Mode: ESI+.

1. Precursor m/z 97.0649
**MAJOR** 97.0650 [C6H9O+ (precursor)]
**MINOR** 55.0183 [C3H3O+ loss of C3H6],55.0551 [C4H7+ loss of C2H2O],55.9843,61.0232,67.0548 [C5H7+ loss of CH2O],68.0501,69.0452,69.0704 [C5H9+ loss of CO],79.0546 [C6H7+ loss of H2O]
Likely formula C6H8O ([M+H]+, ion C6H9O+). Retention time: 3.4 min.
Chance of each structure for C6H8O [M+H]+: 2-cyclohexen-1-one, O=C1C=CCCC1 (0.13); 3-methyl-2-cyclopenten-1-one, CC1=CC(=O)CC1 (0.11); CC1=CCCC1=O (0.06); something else (0.70)

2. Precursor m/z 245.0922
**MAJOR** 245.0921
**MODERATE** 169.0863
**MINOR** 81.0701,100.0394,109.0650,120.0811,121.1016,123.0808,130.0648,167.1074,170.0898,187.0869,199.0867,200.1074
The ion is C13H13N2O3+. Retention time: 3.4 min.

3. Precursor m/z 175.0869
**MAJOR** 175.0868 [C10H11N2O+ (precursor)]
**MINOR** 52.9086,83.9259,97.0642 [C6H9O+ loss of C4H2N2],147.0551 [C8H7N2O+ loss of C2H4]
Likely formula C10H10N2O ([M+H]+, ion C10H11N2O+). Retention time: 3.5 min.
Chance of each structure for C10H10N2O [M+H]+: 6-ethoxycinnoline, CCOc1ccc2nnccc2c1 (0.09); 3-ethoxy-1,5-naphthyridine, CCOc1cnc2cccnc2c1 (0.06); 1-ethylquinazolin-4-one, CCn1cnc(=O)c2ccccc21 (0.06); something else (0.79)

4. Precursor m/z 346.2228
**MAJOR** 97.0650 [C6H9O+],113.0601 [C6H9O2+]
**MODERATE** 55.0548 [C4H7+],69.0703 [C5H9+],95.0857 [C7H11+],99.0441 [C5H7O2+],101.0598 [C5H9O2+],109.0651 [C7H9O+],111.0807 [C7H11O+],115.0757 [C6H11O2+],123.0805,125.0600 [C7H9O2+],169.0870 [C9H13O3+]
**MINOR** 85.0285 [C4H5O2+]
Likely formula C17H28O6 ([M+NH4]+, ion C17H32NO6+). Retention time: 3.5 min.

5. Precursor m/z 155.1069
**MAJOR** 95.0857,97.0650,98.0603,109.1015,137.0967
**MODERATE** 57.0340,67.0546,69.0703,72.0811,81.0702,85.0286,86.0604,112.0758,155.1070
Precursor loses H2O to 137.0967, CH2O2 to 109.1015, C2H4O2 to 95.0857. By mass alone: 137.0967 C9H13O+, 112.0758 C6H10NO+, 109.1015 C8H13+, 98.0603 C5H8NO+, 97.0650 C6H9O+, 95.0857 C7H11+, 86.0604 C4H8NO+, 85.0286 C4H5O2+, 81.0702 C6H9+, 69.0703 C5H9+, 67.0546 C5H7+, 57.0340 C3H5O+. Retention time: 3.5 min.

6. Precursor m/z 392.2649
**MAJOR** 97.0650 [C6H9O+],99.0442 [C5H7O2+]
**MODERATE** 69.0703 [C5H9+],95.0855 [C7H11+],101.0600 [C5H9O2+],109.0649 [C7H9O+],111.0807 [C7H11O+],113.0601 [C6H9O2+],115.0756 [C6H11O2+],123.0807,149.0236 [C8H5O3+]
**MINOR** 121.1016 [C9H13+],125.0599 [C7H9O2+],137.0966 [C9H13O+]
Likely formula C19H34O7 ([M+NH4]+, ion C19H38NO7+). Retention time: 3.5 min.

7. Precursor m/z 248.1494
**MAJOR** 57.0340 [C3H5O+],59.0497 [C3H7O+],71.0495 [C4H7O+],101.0599 [C5H9O2+],123.0808
**MODERATE** 55.0548 [C4H7+],61.0289 [C2H5O2+],85.0650 [C5H9O+],97.0650 [C6H9O+],99.0442 [C5H7O2+],113.0601 [C6H9O2+],121.1016 [C9H13+],131.0707 [C6H11O3+],205.1346
Likely formula C11H18O5 ([M+NH4]+, ion C11H22NO5+). Retention time: 3.5 min.

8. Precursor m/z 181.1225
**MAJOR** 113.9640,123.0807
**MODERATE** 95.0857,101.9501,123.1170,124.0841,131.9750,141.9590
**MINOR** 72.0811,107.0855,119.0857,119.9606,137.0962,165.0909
The ion is C11H17O2+. This scan alone may not settle the call. Some main peaks are unassigned, so the spectrum may be mixed. Retention time: 3.5 min.

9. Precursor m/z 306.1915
**MAJOR** 113.0600 [C6H9O2+]
**MODERATE** 97.0650 [C6H9O+],111.0808 [C7H11O+]
**MINOR** 59.0497 [C3H7O+],67.0547 [C5H7+],69.0703 [C5H9+],71.0495 [C4H7O+],79.0547 [C6H7+],81.0701 [C6H9+],95.0494 [C6H7O+],95.0856 [C7H11+],99.0444 [C5H7O2+],101.0599 [C5H9O2+],114.0633
Likely formula C14H24O6 ([M+NH4]+, ion C14H28NO6+). Retention time: 3.5 min.

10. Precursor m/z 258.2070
**MAJOR** 111.0807 [C7H11O+],113.0599 [C6H9O2+]
**MODERATE** 120.0812 [C8H10N+],223.1328
**MINOR** 70.0654 [C4H8N+],94.0289 [C5H4NO+],109.1012 [C8H13+],121.1014 [C9H13+],123.0806,177.1277 [C12H17O+ loss of C2H11NO2],183.1012,195.1384 [C12H19O2+ loss of C2H9NO],205.1229,241.1437
Tentative composition C14H28NO3+. This scan alone may not settle the call. Retention time: 3.6 min.

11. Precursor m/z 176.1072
**MAJOR** 101.0948,119.0857 [C9H11+ loss of C2H3NO],137.0963 [C9H13O+ loss of C2HN]
**MODERATE** 93.0699 [C7H9+ loss of C4H5NO],96.0443 [C5H6NO+ loss of C6H8],105.0343 [C7H5O+ loss of C4H9N],121.1010 [C9H13+ loss of C2HNO],123.0443,125.1075,133.1015 [C10H13+ loss of HNCO],135.1169,136.0759 [C8H10NO+ loss of C3H4],161.0955,173.2038
Tentative composition C11H14NO+. Retention time: 3.6 min.

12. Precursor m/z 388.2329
**MAJOR** 123.0808,169.0863 [C9H13O3+]
**MODERATE** 86.0965,97.0651 [C6H9O+],99.0442 [C5H7O2+],101.0599 [C5H9O2+],109.0651 [C7H9O+],111.0806 [C7H11O+],113.0597 [C6H9O2+]
**MINOR** 95.0858 [C7H11+],111.0445 [C6H7O2+],121.1015 [C9H13+],137.0977,139.0761 [C8H11O2+]
Tentative composition C19H34NO7+. Retention time: 3.6 min.

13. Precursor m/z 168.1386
**MAJOR** 168.1386 [C10H18NO+ (precursor)]
**MODERATE** 109.0650 [C7H9O+ loss of C3H9N]
**MINOR** 70.0654 [C4H8N+ loss of C6H10O],81.0701 [C6H9+ loss of C4H9NO],84.9600,98.0604 [C5H8NO+ loss of C5H10],109.1016 [C8H13+ loss of C2H5NO],111.0442,112.0758 [C6H10NO+ loss of C4H8],123.0806,126.0915 [C7H12NO+ loss of C3H6],127.0754,128.0192,145.0105
Likely formula C10H17NO ([M+H]+, ion C10H18NO+). Retention time: 3.6 min.

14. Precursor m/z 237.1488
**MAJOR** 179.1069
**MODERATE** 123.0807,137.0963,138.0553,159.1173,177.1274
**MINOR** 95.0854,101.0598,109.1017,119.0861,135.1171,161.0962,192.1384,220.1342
Precursor loses C2H4O2 to 177.1274. Tentative formulas, best first: C14H21O3+ 0.63. Under C14H21O3+: assigned ions: 179.1069 C11H15O2+, 177.1274 C12H17O+, 161.0962 C11H13O+, 159.1173 C12H15+, 137.0963 C9H13O+, 135.1171 C10H15+, 119.0861 C9H11+, 109.1017 C8H13+, 101.0598 C5H9O2+, 95.0854 C7H11+. Retention time: 3.6 min.

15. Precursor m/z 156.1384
**MAJOR** 72.0811 [C4H10N+ loss of C5H8O]
**MODERATE** 57.0704 [C4H9+ loss of C5H9NO],156.1386 [C9H18NO+ (precursor)]
**MINOR** 55.0548 [C4H7+],69.0702,85.0649 [C5H9O+ loss of C4H9N],95.0856 [C7H11+ loss of C2H7NO],97.0650 [C6H9O+ loss of C3H9N],99.0440,109.1015,121.1014,137.0966
Likely formula C9H17NO ([M+H]+, ion C9H18NO+). Retention time: 3.7 min.

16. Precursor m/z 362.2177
**MAJOR** 97.0650 [C6H9O+],99.0442 [C5H7O2+],113.0600 [C6H9O2+]
**MODERATE** 59.0497 [C3H7O+],69.0703 [C5H9+],95.0857 [C7H11+],101.0599 [C5H9O2+],111.0807 [C7H11O+],115.0755 [C6H11O2+],123.0809
**MINOR** 93.0700 [C7H9+],109.0649 [C7H9O+],109.1011 [C8H13+],137.0963 [C9H13O+]
Likely formula C17H28O7 ([M+NH4]+, ion C17H32NO7+). Retention time: 3.7 min.

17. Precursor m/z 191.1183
**MAJOR** 191.1181 [C11H15N2O+ (precursor)]
**MODERATE** 59.0497 [C3H7O+]
**MINOR** 57.0703 [C4H9+],73.0288,91.0543 [C7H7+],105.0703 [C8H9+ loss of C3H6N2O],131.0866 [C10H11+ loss of CH4N2O],132.9758,138.1181,189.2118
Likely formula C11H14N2O ([M+H]+, ion C11H15N2O+). Retention time: 3.7 min.
Chance of each structure for C11H14N2O [M+H]+: 2,3-diisocyano-3,5,5-trimethylcyclohexan-1-one, [C-]#[N+]C1C(=O)CC(C)(C)CC1(C)[N+]#[C-] (0.14); 1-(2-methoxyethyl)-3-methylpyrrolo[2,3-c]pyridine, COCCn1cc(C)c2ccncc21 (0.06); something else (0.80)

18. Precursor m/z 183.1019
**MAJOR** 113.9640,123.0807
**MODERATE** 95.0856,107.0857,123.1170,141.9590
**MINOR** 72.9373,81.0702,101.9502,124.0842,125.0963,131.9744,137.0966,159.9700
Likely formula C10H14O3 ([M+H]+, ion C10H15O3+). Some main peaks are unassigned, so the spectrum may be mixed. Retention time: 3.7 min.

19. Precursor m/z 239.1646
**MAJOR** 123.0807
**MODERATE** 101.0599 [C5H9O2+],105.0337 [C7H5O+],121.1015 [C9H13+]
**MINOR** 59.0497 [C3H7O+],94.0291,119.0858 [C9H11+],135.1173 [C10H15+],139.1117 [C9H15O+],145.1014 [C11H13+ loss of C3H10O3],163.0757,163.1120 [C11H15O+ loss of C3H8O2],175.1484 [C13H19+ loss of CH2O2 + H2O],185.1326
Likely formula C14H22O3 ([M+H]+, ion C14H23O3+). Retention time: 3.8 min.

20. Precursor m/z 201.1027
**MAJOR** 201.1028 [C12H13N2O+ (precursor)]
**MINOR** 56.0500 [C3H6N+],83.0855,85.0650 [C5H9O+],91.0543 [C7H7+],105.0702 [C8H9+ loss of C4H4N2O],107.0855 [C8H11+ loss of C4H2N2O],109.1013,118.0653 [C8H8N+ loss of C4H5NO],119.0689,123.1171,149.1329,167.1433,173.1076 [C11H13N2+ loss of CO]
Likely formula C12H12N2O ([M+H]+, ion C12H13N2O+). Retention time: 3.8 min.

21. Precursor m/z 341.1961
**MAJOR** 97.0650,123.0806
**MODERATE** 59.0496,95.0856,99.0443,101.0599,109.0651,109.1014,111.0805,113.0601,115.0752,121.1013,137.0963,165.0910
By mass alone: 137.0963 C9H13O+, 121.1013 C9H13+, 113.0601 C6H9O2+, 111.0805 C7H11O+, 109.1014 C8H13+, 109.0651 C7H9O+, 101.0599 C5H9O2+, 99.0443 C5H7O2+, 97.0650 C6H9O+, 95.0856 C7H11+, 59.0496 C3H7O+. Retention time: 3.8 min.

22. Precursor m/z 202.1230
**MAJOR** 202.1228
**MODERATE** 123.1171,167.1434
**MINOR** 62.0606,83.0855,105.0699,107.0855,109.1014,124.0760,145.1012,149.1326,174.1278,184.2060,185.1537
Tentative composition C13H16NO+. Retention time: 3.9 min.

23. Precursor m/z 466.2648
**MAJOR** 97.0650 [C6H9O+],99.0442 [C5H7O2+]
**MODERATE** 57.0340 [C3H5O+],59.0496 [C3H7O+],95.0856 [C7H11+],101.0598 [C5H9O2+],109.0650 [C7H9O+],111.0804 [C7H11O+],113.0600 [C6H9O2+],115.0756 [C6H11O2+],123.0809,131.0705 [C6H11O3+]
**MINOR** 55.0547 [C4H7+],69.0702 [C5H9+]
Likely formula C21H36O10 ([M+NH4]+, ion C21H40NO10+). Retention time: 3.9 min.

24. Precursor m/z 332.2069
**MAJOR** 97.0650 [C6H9O+],115.0759 [C6H11O2+]
**MODERATE** 55.0548 [C4H7+],59.0496 [C3H7O+],69.0702 [C5H9+],95.0857 [C7H11+],99.0443 [C5H7O2+],101.0599 [C5H9O2+],109.0651 [C7H9O+],111.0806 [C7H11O+],113.0600 [C6H9O2+],123.0808,149.0598 [C9H9O2+],150.0633
Likely formula C16H26O6 ([M+NH4]+, ion C16H30NO6+). Retention time: 3.9 min.

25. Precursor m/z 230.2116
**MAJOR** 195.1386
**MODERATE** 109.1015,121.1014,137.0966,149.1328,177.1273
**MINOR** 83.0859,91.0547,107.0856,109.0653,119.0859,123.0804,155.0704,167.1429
Likely formula C13H24O2 ([M+NH4]+, ion C13H28NO2+). Retention time: 3.9 min.

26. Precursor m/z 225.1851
**MAJOR** 149.1329 [C11H17+ loss of C3H8O2]
**MODERATE** 107.0857 [C8H11+],109.1015 [C8H13+]
**MINOR** 69.0703 [C5H9+],83.0858 [C6H11+],85.0651 [C5H9O+],93.0700 [C7H9+],95.0855 [C7H11+],119.0858 [C9H11+],121.1014 [C9H13+],133.1017,147.1173 [C11H15+ loss of C3H10O2],150.1359,189.1652
Likely formula C14H24O2 ([M+H]+, ion C14H25O2+). Retention time: 4.0 min.

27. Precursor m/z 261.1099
**MAJOR** 261.1104 [C13H18NaO4+ (precursor)]
**MODERATE** 169.0860 [C9H13O3+ loss of C4H5NaO]
**MINOR** 57.0340 [C3H5O+],59.0497 [C3H7O+],99.0442 [C5H7O2+],99.0807 [C6H11O+],101.0600 [C5H9O2+],109.0652 [C7H9O+],113.0596 [C6H9O2+],123.0802,125.0602 [C7H9O2+],127.0759 [C7H11O2+],131.0492 [C9H7O+],139.0739 [C6H12NaO2+]
Likely formula C13H18O4 ([M+Na]+, ion C13H18NaO4+). This scan alone may not settle the call. Retention time: 4.0 min.

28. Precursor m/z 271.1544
**MAJOR** 97.0650 [C6H9O+],99.0443 [C5H7O2+]
**MODERATE** 55.0548 [C4H7+],57.0340 [C3H5O+],85.0284 [C4H5O2+],95.0857 [C7H11+],111.0805 [C7H11O+],113.0600 [C6H9O2+],115.0757 [C6H11O2+],123.0809,179.1073 [C11H15O2+ loss of C3H8O3]
**MINOR** 93.0699 [C7H9+],101.0599 [C5H9O2+],121.1017 [C9H13+]
Likely formula C14H22O5 ([M+H]+, ion C14H23O5+). Retention time: 4.1 min.

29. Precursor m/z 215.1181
**MAJOR** 215.1181 [C13H15N2O+ (precursor)]
**MODERATE** 187.0872 [C11H11N2O+ loss of C2H4]
**MINOR** 69.0702 [C5H9+],81.0701 [C6H9+],91.0543 [C7H7+],95.0858 [C7H11+],97.0649 [C6H9O+],99.0438,105.0701 [C8H9+],109.1016,118.0654 [C8H8N+ loss of C5H7NO],123.0807,137.0962 [C9H13O+ loss of C4H2N2],151.1485
Likely formula C13H14N2O ([M+H]+, ion C13H15N2O+). Retention time: 4.1 min.

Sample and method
Organism or sample type: Homo sapiens
Acquired on: Q Exactive
Preparation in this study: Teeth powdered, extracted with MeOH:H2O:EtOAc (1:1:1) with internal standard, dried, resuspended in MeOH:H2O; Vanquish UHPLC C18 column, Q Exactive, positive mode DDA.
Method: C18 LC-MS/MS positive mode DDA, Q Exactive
Material: tooth crown (enamel and dentin)
Treatment: hydrogen peroxide bleaching
Title: phase 3 300 human teeth samples
MassIVE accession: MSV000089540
